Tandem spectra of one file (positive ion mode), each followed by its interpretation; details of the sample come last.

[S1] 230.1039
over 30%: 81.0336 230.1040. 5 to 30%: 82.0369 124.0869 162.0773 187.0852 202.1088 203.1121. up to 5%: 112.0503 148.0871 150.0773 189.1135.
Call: Neutral losses: CO to 202.1088. Main product ions: 202.1088 C10H12N5+, 162.0773 C7H8N5+, 81.0336 C5H5O+. Tentatively Cn1cnc2c(NCc3ccco3)ncnc21 or a related isomer (C11H11N5O, [M+H]+). (p = 0.54). Eluted at 3.4 min.
Structure candidates for C11H11N5O [M+H]+, most likely first: Cn1cnc2c(NCc3ccco3)ncnc21: 0.17; none of these: 0.83

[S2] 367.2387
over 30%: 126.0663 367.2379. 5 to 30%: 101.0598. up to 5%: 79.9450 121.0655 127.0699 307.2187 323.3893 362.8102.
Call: Ion formula C23H31N2O2+; adduct and structure open. This scan alone may not settle the call. Eluted at 3.5 min.

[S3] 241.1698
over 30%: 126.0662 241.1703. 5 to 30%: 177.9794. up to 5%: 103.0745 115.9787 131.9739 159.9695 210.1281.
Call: Ion formula C16H21N2+; adduct and structure open. This scan alone may not settle the call. Eluted at 3.7 min.

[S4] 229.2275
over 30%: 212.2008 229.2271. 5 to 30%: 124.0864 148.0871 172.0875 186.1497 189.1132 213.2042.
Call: Neutral losses: NH3 to 212.2008. Likely formula C13H28N2O ([M+H]+, ion C13H29N2O+). Eluted at 4.0 min.

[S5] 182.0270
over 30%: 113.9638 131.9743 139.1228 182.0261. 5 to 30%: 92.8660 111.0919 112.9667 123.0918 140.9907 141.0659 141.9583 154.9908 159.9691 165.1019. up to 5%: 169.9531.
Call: Neutral losses: C5H8 to 113.9638. Eluted at 4.3 min.

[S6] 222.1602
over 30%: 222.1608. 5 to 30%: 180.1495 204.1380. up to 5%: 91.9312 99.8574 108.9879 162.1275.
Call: Neutral losses: C2H2O to 180.1495. Fragments with one fitting formula: 162.1275 C11H16N+. Eluted at 4.3 min.

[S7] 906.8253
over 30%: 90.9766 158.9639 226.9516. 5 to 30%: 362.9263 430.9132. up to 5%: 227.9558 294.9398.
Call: Likely salt cluster ion: C13H13O26Na14+. This scan alone may not settle the call. (p = 0.88). Eluted at 4.5 min.

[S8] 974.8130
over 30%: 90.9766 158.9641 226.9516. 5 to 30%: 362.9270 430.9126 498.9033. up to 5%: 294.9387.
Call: Likely salt cluster ion: C14H10O24F6Na13+. (p = 0.88). Eluted at 4.5 min.

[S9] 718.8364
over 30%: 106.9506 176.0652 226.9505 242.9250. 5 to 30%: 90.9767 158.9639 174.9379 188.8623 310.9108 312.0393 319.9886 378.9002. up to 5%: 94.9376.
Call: Likely salt cluster ion: C10H10O20Na10K+. This scan alone may not settle the call. (p = 0.81). Eluted at 4.6 min.

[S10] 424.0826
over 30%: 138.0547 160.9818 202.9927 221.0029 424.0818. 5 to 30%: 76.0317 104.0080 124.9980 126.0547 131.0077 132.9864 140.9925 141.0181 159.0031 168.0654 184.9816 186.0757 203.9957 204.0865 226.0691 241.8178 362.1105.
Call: Neutral losses: C8H13NO5 to 221.0029. Fragments with one fitting formula: 168.0654 C8H10NO3+, 141.0181 C6H5O4+, 138.0547 C7H8NO2+, 126.0547 C6H8NO2+. Eluted at 4.8 min.

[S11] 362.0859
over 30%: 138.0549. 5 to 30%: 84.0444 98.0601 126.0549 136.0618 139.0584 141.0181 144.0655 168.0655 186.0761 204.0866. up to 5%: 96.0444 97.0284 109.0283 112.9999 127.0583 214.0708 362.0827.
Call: Likely formula C11H16N5O7P ([M+H]+, ion C11H17N5O7P+). This scan alone may not settle the call. (p = 0.92). Eluted at 4.8 min.
Structure candidates for C11H16N5O7P [M+H]+, most likely first: COP(=O)(O)OCC1OC(n2cnc3c(N)ncnc32)C(O)C1O: 0.15; none of these: 0.85

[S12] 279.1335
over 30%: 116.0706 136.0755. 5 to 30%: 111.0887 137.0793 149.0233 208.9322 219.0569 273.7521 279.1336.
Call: Fragment formulas: 149.0233 C8H5O3+, 136.0755 C8H10NO+, 116.0706 C5H10NO2+. [M+H]+ of C14H18N2O4; probably tyrosyl-proline, NC(Cc1ccc(O)cc1)C(=O)N1CCCC1C(=O)O or a near isomer. Class: Carboxylic acids and derivatives. (p = 0.77). Eluted at 4.8 min.
Structure candidates for C14H18N2O4 [M+H]+, most likely first: tyrosyl-proline, NC(Cc1ccc(O)cc1)C(=O)N1CCCC1C(=O)O: 0.77; none of these: 0.23

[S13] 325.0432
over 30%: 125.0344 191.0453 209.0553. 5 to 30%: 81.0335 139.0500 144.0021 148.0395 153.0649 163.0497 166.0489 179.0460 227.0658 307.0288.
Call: Neutral losses: H3PO4 to 227.0658. Main product ions: 227.0658 C9H11N2O5+, 148.0395 C8H6NO2+, 139.0500 C6H7N2O2+, 125.0344 C5H5N2O2+. Best ion formula, uncertain: C9H14N2O9P+. Eluted at 5.1 min.

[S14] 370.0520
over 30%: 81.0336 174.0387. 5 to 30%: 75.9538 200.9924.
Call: Fragment formulas: 200.9924 C5H7NaO5P+, 174.0387 C5H5N5NaO+, 81.0336 C5H5O+. [M+Na]+ of C10H14N5O7P; probably 2'-Deoxyguanosine 5'-monophosphate, Nc1nc(O)c2ncn(C3CC(O)C(COP(=O)(O)O)O3)c2n1 or a near isomer. Class: Organooxygen compounds. (p = 0.81). Eluted at 5.3 min.
Structure candidates for C10H14N5O7P [M+Na]+, most likely first: 2'-Deoxyguanosine 5'-monophosphate, Nc1nc(O)c2ncn(C3CC(O)C(COP(=O)(O)O)O3)c2n1: 0.48; 8-hydroxy-dAMP, Nc1ncnc2c1nc(O)n2C1CC(O)C(COP(=O)(O)O)O1: 0.09; Zidovudine monophosphate, Cc1cn(C2CC(N=[N+]=[N-])C(COP(=O)(O)O)O2)c(=O)nc1O: 0.03; Nc1nc2ncn(C3CC(O)C(COP(=O)(O)O)O3)c2c(=O)[nH]1: 0.03; none of these: 0.37

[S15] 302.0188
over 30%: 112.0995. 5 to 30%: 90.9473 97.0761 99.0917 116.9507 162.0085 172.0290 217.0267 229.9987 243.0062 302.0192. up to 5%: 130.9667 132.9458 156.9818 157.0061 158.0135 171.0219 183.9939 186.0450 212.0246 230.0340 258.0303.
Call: Fragments with one fitting formula: 99.0917 C5H11N2+, 97.0761 C5H9N2+. Eluted at 5.8 min.

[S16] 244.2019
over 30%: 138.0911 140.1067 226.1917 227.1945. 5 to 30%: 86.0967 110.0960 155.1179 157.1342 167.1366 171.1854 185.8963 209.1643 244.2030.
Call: Neutral losses: H2O to 226.1917, H2O + NH3 to 209.1643. Peaks explained: 226.1917 C12H24N3O+, 209.1643 C12H21N2O+, 140.1067 C8H14NO+. Likely formula C12H25N3O2 ([M+H]+, ion C12H26N3O2+). (p = 0.73). Eluted at 6.5 min.

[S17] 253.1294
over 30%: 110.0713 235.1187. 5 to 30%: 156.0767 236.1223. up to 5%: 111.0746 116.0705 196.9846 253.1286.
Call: Neutral losses: H2O to 235.1187. Fragment formulas: 235.1187 C11H15N4O2+, 156.0767 C6H10N3O2+, 116.0705 C5H10NO2+, 110.0713 C5H8N3+. Tentatively Histidylproline, NC(Cc1c[nH]cn1)C(=O)N1CCCC1C(=O)O or a related isomer (C11H16N4O3, [M+H]+). Class: Carboxylic acids and derivatives. (p = 0.54). Eluted at 6.6 min.
Structure candidates for C11H16N4O3 [M+H]+, most likely first: Histidylproline, NC(Cc1c[nH]cn1)C(=O)N1CCCC1C(=O)O: 0.54; Pro-His, O=C(O)C(Cc1cnc[nH]1)NC(=O)C1CCCN1: 0.03; none of these: 0.43

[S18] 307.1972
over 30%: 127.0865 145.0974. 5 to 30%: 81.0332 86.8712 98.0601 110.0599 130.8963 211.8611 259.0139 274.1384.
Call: Fragment formulas: 145.0974 C6H13N2O2+, 127.0865 C6H11N2O+, 110.0599 C6H8NO+, 98.0601 C5H8NO+. Tentatively Nebramine, NCC1OC(OC2C(N)CC(N)C(O)C2O)C(N)CC1O (C12H26N4O5, [M+H]+). Class: Organooxygen compounds. (p = 0.68). Eluted at 10.7 min.
Structure candidates for C12H26N4O5 [M+H]+, most likely first: Nebramine, NCC1OC(OC2C(N)CC(N)C(O)C2O)C(N)CC1O: 0.68; none of these: 0.32

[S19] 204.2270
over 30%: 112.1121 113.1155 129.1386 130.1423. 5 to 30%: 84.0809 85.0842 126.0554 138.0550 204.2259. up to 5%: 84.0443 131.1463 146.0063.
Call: Best ion formula, uncertain: C10H27N4+. What was isolated is the M+1 isotope of that ion. Eluted at 11.6 min.

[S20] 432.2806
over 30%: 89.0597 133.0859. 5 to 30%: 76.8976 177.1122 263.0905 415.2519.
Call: Assigned ions: 177.1122 C8H17O4+, 133.0859 C6H13O3+, 89.0597 C4H9O2+. Likely Nonaethylene glycol, OCCOCCOCCOCCOCCOCCOCCOCCOCCO (C18H38O10, [M+NH4]+). Class: Organooxygen compounds. (p = 0.87). Eluted at 12.3 min.
Structure candidates for C18H38O10 [M+NH4]+, most likely first: Nonaethylene glycol, OCCOCCOCCOCCOCCOCCOCCOCCOCCO: 0.87; none of these: 0.13

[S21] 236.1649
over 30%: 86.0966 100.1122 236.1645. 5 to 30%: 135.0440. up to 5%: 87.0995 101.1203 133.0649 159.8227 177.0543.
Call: Fragments: 135.0440 C8H7O2+, 133.0649 C9H9O+, 100.1122 C6H14N+, 86.0966 C5H12N+. Tentatively (4-carboxyphenyl)methyl-triethylazanium, CC[N+](CC)(CC)Cc1ccc(C(=O)O)cc1 (C14H22NO2, [M]+). (p = 0.51). Eluted at 12.3 min.
Structure candidates for C14H22NO2 [M]+, most likely first: (4-carboxyphenyl)methyl-triethylazanium, CC[N+](CC)(CC)Cc1ccc(C(=O)O)cc1: 0.51; none of these: 0.49

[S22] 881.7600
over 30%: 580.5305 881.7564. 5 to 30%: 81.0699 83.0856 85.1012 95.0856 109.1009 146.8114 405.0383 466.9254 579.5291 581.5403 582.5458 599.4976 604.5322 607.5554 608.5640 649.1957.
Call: Best ion formula, uncertain: C57H101O6+. Another ion of the same compound would help confirm this. Eluted at 12.9 min.

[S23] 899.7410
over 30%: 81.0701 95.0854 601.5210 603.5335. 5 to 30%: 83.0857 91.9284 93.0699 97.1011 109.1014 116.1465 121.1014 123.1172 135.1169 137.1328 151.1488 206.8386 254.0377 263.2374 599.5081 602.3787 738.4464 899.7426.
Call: Fragments with one fitting formula: 135.1169 C10H15+, 121.1014 C9H13+, 95.0854 C7H11+, 83.0857 C6H11+, 81.0701 C6H9+. Eluted at 12.9 min.

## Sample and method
Organism: Homo sapiens
MS platform: Q Exactive
Preparation in this study: Methanol sputum extracts re-extracted with water/methanol 4:1, centrifuged; Vanquish UHPLC, Kinetex HILIC column, Q Exactive, positive mode, DDA MS/MS.
Study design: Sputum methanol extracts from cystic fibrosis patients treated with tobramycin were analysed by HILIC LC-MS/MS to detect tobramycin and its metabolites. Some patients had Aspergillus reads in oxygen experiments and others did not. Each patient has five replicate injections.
This injection: clinical group: cystic fibrosis; aspergillus reads: present; treatment: tobramycin; extract: methanol, then water/methanol 4:1; material: sputum; method: HILIC positive DDA Q Exactive
Project: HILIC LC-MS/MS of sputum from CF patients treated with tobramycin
